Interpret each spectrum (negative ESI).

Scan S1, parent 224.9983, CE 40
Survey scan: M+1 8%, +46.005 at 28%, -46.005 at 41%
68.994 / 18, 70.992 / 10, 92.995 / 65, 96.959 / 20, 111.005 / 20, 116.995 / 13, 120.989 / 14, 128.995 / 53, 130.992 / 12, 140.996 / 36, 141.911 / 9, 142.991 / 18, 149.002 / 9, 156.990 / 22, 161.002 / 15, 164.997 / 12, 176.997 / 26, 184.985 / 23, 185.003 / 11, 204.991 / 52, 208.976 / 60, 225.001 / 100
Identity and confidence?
Neutral losses: HF to 204.991. Observed at 5.6 min.

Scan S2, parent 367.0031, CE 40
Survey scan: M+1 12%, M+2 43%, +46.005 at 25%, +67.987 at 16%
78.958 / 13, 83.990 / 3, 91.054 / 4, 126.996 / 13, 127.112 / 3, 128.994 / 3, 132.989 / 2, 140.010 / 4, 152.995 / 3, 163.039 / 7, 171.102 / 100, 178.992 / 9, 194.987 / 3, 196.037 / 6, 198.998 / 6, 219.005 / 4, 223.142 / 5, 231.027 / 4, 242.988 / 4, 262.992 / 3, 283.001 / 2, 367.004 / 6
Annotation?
Tentative formulas, best first: C9H13N4O6P2S- (96% of fragment height). Observed at 5.6 min.

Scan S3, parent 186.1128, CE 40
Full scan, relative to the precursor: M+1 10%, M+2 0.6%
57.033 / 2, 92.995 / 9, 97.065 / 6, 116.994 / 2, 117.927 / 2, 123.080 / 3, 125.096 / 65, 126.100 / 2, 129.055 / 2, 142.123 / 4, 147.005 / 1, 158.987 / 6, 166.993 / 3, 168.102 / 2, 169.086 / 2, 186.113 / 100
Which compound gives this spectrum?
Ion C9H16NO3-, likely [M-H]- of C9H17NO3; structure open. Observed at 5.6 min.
Peaks:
- 97.065 = C6H9O- (C3H7NO2 lost)
- 123.080 = C8H11O- (CH5NO2 lost)
- 125.096 = C8H13O- (CH3NO2 lost)
- 142.123 = C8H16NO- (CO2 lost)
- 186.113 = precursor

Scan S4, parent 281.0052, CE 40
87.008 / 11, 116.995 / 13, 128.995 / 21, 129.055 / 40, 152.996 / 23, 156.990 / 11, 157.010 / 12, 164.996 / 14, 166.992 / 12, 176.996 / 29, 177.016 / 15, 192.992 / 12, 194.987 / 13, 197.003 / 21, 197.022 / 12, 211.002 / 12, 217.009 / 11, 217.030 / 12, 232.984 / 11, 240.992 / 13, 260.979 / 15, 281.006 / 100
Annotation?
Tentative composition C8H4F7O3-. This ion alone may not settle the call. The spectrum may be mixed. Observed at 5.6 min.
Peaks:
- 116.995 = C5F3- (C3H4F4O3 lost)
- 211.002 = C7H3F4O3- (CHF3 lost)
- 232.984 = C7F7O- (CH4O2 lost)
- 281.006 = precursor

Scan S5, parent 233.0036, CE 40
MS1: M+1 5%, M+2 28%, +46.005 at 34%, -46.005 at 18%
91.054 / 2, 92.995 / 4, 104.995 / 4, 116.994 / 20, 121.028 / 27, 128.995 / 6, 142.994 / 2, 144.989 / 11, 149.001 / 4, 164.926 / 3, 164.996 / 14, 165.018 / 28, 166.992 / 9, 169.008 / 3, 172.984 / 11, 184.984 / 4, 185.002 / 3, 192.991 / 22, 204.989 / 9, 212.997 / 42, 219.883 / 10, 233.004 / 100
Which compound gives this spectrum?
Tentative composition C7H3F6O2-. This ion alone may not settle the call. Observed at 5.6 min.

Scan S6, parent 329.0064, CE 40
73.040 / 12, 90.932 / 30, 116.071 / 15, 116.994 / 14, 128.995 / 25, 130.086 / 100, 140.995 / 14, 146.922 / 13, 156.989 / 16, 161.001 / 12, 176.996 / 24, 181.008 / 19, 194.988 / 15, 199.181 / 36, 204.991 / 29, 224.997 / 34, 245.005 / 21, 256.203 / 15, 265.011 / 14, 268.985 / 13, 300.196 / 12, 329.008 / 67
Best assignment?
Unassigned. The spectrum may be mixed. Observed at 5.6 min.

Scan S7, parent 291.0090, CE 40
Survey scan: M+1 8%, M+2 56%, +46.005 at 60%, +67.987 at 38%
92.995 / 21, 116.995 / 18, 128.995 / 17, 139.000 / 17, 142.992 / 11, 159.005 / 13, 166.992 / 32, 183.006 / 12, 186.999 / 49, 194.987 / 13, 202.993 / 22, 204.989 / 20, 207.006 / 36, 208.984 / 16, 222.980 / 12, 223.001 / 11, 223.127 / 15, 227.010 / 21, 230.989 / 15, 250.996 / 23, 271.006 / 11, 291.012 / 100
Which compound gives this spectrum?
Neutral losses: C2H4O2 to 230.989. Observed at 5.6 min.

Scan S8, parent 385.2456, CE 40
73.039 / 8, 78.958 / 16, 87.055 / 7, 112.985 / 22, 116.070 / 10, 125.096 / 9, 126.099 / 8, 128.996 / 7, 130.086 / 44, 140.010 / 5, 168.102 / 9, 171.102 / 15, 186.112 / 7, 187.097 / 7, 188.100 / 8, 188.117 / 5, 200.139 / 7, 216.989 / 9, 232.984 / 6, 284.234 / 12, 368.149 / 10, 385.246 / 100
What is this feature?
Ion C18H33N4O5-, likely [M-H]- of C18H34N4O5; structure open. This scan alone may not settle the call. The spectrum may be mixed. Observed at 5.6 min.
Peaks:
- 73.039 = C2H5N2O-
- 87.055 = C3H7N2O-
- 125.096 = C8H13O-
- 130.086 = C6H12NO2-
- 140.010 = C4H2N3O3-
- 168.102 = C9H14NO2-
- 171.102 = C9H15O3-
- 186.112 = C9H16NO3- (C9H17N3O2 lost)
- 188.117 = C11H14N3- (C7H19NO5 lost)
- 200.139 = C9H18N3O2- (C9H15NO3 lost)
- 284.234 = C15H30N3O2- (C3H3NO3 lost)
- 385.246 = precursor

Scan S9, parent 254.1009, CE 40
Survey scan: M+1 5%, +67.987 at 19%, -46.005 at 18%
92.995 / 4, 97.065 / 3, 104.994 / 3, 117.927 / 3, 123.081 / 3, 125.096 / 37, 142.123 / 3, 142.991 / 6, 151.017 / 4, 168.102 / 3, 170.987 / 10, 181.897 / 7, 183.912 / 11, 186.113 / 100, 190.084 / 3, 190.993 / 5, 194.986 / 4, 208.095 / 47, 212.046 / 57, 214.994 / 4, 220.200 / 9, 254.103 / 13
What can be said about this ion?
Tentative composition C10H17NNaO5-. This ion alone may not settle the call. Observed at 5.6 min.
Peaks:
- 92.995 = C3H2NaO2- (C7H15NO3 lost)
- 125.096 = C8H13O- (C2H4NNaO4 lost)
- 186.113 = C9H16NO3- (CHNaO2 lost)
- 208.095 = C9H15NNaO3- (CH2O2 lost)
- 254.103 = precursor

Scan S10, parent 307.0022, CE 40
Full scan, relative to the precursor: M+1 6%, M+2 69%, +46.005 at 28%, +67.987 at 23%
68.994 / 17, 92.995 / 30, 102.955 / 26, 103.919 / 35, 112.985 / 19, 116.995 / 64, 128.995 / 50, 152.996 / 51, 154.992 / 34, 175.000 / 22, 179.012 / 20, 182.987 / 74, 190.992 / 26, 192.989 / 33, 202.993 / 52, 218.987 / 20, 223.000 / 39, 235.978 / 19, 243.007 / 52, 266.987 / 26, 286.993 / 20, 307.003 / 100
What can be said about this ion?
Possibly a dimer of the ion at 152.996. Neutral losses: HF to 286.993. Observed at 5.6 min.

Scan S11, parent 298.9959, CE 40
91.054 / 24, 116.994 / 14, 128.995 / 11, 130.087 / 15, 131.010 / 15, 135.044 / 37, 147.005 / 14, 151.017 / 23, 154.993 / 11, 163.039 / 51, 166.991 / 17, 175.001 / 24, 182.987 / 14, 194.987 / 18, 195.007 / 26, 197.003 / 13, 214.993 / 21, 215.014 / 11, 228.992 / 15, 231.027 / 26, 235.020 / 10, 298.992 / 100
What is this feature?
Tentative formulas, best first: C10H7N2O7S- (96% of fragment height). The spectrum may be mixed. Observed at 5.6 min.

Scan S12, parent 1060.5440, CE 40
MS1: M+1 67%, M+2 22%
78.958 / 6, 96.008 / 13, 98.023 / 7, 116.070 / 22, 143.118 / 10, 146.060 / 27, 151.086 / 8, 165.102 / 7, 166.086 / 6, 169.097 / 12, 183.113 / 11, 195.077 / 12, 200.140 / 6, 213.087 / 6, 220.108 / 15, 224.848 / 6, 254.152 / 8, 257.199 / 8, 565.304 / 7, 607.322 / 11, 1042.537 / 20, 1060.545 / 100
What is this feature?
Neutral losses: H2O to 1042.537. Observed at 5.6 min.

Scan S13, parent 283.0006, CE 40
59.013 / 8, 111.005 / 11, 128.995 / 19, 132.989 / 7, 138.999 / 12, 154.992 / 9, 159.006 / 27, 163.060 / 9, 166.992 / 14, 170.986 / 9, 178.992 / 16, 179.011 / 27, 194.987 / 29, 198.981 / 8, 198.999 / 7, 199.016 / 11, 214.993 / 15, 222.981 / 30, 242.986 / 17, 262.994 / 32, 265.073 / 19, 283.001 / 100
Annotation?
Neutral losses: HF to 262.994. The spectrum may be mixed. Observed at 5.6 min.

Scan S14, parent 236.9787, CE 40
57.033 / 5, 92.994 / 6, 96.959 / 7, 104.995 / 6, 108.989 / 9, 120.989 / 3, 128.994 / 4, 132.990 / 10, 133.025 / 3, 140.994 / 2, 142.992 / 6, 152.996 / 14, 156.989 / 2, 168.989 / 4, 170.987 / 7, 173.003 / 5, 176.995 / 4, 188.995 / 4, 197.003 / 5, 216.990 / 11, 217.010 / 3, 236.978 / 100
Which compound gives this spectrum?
Tentative composition C6F7O2-. This ion alone may not settle the call. The spectrum may be mixed. Observed at 5.6 min.

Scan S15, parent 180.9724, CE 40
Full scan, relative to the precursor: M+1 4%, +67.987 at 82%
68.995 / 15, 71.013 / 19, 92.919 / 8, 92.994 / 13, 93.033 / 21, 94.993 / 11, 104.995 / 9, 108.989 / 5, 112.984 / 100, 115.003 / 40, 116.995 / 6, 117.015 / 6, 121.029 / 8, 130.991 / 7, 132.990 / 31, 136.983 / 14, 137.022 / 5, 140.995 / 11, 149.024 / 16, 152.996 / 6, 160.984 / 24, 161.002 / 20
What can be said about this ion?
Neutral losses: CO2 to 136.983. Observed at 5.7 min.

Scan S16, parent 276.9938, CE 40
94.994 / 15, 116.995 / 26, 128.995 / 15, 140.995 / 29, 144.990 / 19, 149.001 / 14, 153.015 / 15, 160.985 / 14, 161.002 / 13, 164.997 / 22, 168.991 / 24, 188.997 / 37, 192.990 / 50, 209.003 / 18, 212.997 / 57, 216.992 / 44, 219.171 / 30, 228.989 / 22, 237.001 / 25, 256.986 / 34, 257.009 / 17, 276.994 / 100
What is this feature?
Tentative composition C11H5F4O2S-. The spectrum may be mixed. Observed at 5.7 min.
Peaks:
- 116.995 = C5F3- (C6H5FO2S lost)
- 161.002 = C7HF4- (C4H4O2S lost)
- 256.986 = C11H4F3O2S- (HF lost)
- 276.994 = precursor

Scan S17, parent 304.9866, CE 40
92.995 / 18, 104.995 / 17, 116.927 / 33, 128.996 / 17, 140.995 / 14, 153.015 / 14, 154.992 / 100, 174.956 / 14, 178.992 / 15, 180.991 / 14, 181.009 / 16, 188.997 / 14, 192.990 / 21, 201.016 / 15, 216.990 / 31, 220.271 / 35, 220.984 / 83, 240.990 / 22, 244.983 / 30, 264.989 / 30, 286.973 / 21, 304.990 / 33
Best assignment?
Tentative composition C7H4F6NaO5-. This ion alone may not settle the call. The spectrum may be mixed. Observed at 5.7 min.
Peaks:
- 153.015 = C5H4F3O2- (C2F3NaO3 lost)
- 192.990 = C5H2F4NaO2- (C2H2F2O3 lost)
- 240.990 = C6H3F5NaO3- (CHFO2 lost)
- 244.983 = C5H3F5NaO4- (C2HFO lost)
- 286.973 = C7H2F6NaO4- (H2O lost)

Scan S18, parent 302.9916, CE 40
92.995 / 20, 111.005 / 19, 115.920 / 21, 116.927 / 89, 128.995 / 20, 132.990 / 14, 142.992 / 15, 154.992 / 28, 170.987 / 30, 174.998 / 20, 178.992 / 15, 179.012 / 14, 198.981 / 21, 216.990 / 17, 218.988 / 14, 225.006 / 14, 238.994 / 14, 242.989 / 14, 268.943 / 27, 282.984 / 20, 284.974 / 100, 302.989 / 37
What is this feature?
Unknown. The spectrum may be mixed. Observed at 5.7 min.

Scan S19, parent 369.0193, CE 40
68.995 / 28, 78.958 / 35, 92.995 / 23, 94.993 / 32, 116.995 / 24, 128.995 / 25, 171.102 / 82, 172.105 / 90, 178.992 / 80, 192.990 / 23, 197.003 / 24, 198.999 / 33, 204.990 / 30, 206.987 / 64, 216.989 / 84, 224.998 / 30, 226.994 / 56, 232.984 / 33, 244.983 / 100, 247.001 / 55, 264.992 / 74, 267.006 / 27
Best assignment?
Unknown. The spectrum may be mixed. Observed at 5.7 min.

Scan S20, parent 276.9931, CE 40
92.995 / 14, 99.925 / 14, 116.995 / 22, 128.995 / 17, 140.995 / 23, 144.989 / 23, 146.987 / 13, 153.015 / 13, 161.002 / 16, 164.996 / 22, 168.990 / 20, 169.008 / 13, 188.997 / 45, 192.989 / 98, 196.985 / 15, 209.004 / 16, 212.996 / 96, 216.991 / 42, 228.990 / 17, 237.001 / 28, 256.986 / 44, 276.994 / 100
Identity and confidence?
Tentative composition C11H5F4O2S-. The spectrum may be mixed. Observed at 5.7 min.
Peaks:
- 92.995 = C3F3- (C8H5FO2S lost)
- 116.995 = C5F3- (C6H5FO2S lost)
- 161.002 = C7HF4- (C4H4O2S lost)
- 256.986 = C11H4F3O2S- (HF lost)
- 276.994 = precursor

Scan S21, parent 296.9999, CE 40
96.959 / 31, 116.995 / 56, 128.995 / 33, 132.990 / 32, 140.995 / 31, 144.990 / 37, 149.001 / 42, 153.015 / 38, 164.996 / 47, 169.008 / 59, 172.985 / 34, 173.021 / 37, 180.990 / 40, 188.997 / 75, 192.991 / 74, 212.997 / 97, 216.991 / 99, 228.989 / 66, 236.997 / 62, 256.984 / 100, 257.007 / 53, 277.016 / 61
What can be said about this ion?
Tentative composition C8H4F7O4-. This ion alone may not settle the call. The spectrum may be mixed. Observed at 5.7 min.
Peaks:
- 116.995 = C5F3- (C3H4F4O4 lost)
- 132.990 = C5F3O- (C3H4F4O3 lost)
- 188.997 = C5H2F5O2- (C3H2F2O2 lost)
- 216.991 = C6H2F5O3- (C2H2F2O lost)
- 236.997 = C6H3F6O3- (C2HFO lost)

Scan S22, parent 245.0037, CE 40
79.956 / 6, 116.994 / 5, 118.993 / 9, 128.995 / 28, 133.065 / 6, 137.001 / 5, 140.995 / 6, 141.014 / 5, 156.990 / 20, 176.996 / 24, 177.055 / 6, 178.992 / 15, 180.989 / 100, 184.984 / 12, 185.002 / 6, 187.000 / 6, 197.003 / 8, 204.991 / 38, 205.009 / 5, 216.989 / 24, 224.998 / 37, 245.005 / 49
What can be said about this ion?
Ion C6H4F6NaO2-, likely [M+Na-2H]- of C6H6F6O2; structure open. This ion alone may not settle the call. The spectrum may be mixed. Observed at 5.7 min.
Peaks:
- 156.990 = C2H2F4NaO2- (C4H2F2 lost)
- 176.996 = C4H2F5O2- (C2H2FNa lost)
- 178.992 = C4HF6O- (C2H3NaO lost)
- 180.989 = C4H2F4NaO2- (C2H2F2 lost)
- 197.003 = C4H3F6O2- (C2HNa lost)
- 205.009 = C6H3F6O- (HNaO lost)

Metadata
Source: Edwardsiella tarda
Mass spectrometer: Agilent 6470A
Sample: time: 5 h; medium: M9 minimal medium; treatment: exogenous L-arginine; strain: ATCC 15947; material: Bacterial cells; chromatography: Normal phase; Agilent ZORBAX Eclipse Plus C18 (100 x 2.1 mm, 3.5 µm)
Data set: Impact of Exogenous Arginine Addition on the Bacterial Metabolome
